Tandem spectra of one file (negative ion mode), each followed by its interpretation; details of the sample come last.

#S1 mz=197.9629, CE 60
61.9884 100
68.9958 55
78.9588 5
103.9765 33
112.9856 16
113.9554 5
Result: Likely salt cluster ion: C2NO5F3Na-. (p = 0.97). RT 13.0 min.

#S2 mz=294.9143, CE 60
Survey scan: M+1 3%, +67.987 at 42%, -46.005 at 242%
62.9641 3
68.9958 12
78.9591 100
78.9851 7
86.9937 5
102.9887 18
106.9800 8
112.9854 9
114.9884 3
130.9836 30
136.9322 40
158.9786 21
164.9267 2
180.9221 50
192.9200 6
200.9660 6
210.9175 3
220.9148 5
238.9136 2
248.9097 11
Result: Reads as inorganic or metal-containing ion. (p = 0.80). RT 13.0 min.

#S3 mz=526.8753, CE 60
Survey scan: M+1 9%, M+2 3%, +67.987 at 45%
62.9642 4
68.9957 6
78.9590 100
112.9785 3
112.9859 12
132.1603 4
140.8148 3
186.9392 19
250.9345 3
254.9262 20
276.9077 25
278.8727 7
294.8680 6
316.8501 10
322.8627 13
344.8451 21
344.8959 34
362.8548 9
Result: Reads as inorganic or metal-containing ion. (p = 0.80). RT 13.0 min.

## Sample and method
Mass spectrometer: Thermo Q Exactive Orbitrap
Material: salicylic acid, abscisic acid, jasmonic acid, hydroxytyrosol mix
Method: negative mode
Run type: standard
Sample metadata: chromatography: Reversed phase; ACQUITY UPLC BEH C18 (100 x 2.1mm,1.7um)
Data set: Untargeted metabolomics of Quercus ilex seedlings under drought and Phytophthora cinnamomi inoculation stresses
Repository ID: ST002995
